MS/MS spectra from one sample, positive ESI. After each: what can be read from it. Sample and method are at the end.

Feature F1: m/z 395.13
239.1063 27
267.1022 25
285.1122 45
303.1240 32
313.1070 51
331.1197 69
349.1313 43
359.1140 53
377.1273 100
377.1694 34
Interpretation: No confident match or formula. Retention 191 s.

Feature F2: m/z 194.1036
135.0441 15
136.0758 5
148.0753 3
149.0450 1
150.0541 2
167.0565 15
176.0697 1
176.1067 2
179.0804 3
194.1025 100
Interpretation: Likely siloxane background ion. Retention 192 s.

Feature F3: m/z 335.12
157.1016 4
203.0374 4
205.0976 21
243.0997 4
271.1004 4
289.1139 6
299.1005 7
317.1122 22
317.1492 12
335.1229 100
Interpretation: No annotation. Retention 192 s.

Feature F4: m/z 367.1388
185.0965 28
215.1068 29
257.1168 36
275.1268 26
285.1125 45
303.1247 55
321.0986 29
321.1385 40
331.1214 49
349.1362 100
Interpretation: Unassigned. Retention 193 s.

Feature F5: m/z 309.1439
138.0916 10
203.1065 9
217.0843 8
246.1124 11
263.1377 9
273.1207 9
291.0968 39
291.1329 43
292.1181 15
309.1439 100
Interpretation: Fragments with one fitting formula: 138.0916 C8H12NO+. Retention 194 s.

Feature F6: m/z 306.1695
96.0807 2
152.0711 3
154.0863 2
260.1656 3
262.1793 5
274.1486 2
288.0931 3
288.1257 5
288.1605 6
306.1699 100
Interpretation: Fragments with one fitting formula: 154.0863 C8H12NO2+, 152.0711 C8H10NO2+, 96.0807 C6H10N+. Retention 194 s.

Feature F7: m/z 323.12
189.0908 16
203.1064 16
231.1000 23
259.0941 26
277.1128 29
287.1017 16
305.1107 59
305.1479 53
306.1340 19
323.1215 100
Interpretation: No annotation. Retention 195 s.

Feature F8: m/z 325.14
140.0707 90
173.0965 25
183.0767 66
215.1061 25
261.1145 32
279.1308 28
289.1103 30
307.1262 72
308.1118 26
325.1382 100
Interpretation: Likely metal adduct ion. Retention 196 s.

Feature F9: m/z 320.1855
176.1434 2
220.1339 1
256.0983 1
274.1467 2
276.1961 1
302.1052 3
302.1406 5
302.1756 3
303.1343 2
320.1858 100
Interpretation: No confident match or formula. Retention 196 s.

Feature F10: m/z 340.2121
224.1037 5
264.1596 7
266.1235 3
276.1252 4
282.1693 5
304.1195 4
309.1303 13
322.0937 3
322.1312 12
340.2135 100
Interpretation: Unassigned. Retention 198 s.

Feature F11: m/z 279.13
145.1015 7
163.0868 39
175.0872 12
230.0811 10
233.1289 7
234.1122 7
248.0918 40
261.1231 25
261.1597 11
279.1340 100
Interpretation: No annotation. Retention 199 s.

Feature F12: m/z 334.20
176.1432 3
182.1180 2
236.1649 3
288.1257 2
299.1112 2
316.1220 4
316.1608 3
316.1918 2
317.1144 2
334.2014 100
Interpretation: Unassigned. Retention 199 s.

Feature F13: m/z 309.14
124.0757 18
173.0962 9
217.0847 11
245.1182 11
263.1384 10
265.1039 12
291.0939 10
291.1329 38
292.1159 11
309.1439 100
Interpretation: Reads as calcium adduct ion (CaC10H27N3O3S+). Retention 200 s.

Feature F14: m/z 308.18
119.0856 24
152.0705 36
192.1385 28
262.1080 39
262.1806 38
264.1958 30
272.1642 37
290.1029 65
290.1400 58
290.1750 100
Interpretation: Fragments with one fitting formula: 119.0856 C9H11+. Retention 201 s.

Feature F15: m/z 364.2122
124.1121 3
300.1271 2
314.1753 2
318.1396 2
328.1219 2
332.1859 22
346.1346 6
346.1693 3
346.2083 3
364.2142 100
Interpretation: Fragments with one fitting formula: 124.1121 C8H14N+. Retention 202 s.

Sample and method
Source given for the study: environmental samples
MS platform: Q Exactive
This injection: method: C18 reverse phase, positive ESI, Q Exactive; extract: PPL solid-phase extraction, methanol elution; latitude and longitude as deposited: 34.85 N, 121.49 W; material: seawater dissolved organic matter
Dataset: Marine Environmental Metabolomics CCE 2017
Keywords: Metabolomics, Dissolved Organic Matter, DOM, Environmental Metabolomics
